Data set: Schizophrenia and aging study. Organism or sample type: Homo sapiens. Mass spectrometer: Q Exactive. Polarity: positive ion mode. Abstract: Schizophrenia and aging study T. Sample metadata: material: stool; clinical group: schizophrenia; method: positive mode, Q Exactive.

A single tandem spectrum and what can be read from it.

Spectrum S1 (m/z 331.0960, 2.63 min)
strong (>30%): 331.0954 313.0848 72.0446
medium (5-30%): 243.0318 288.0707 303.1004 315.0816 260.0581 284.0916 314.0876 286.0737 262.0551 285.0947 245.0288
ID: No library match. Candidate ion formulas, none certain: C13H19N2O6S+ (score 0.34, explains 61%). Precursor loses H2O to 313.0848, CO to 303.1004, CH3NO to 286.0737. Low-mass fragments fit 72.0446 C3H6NO+.
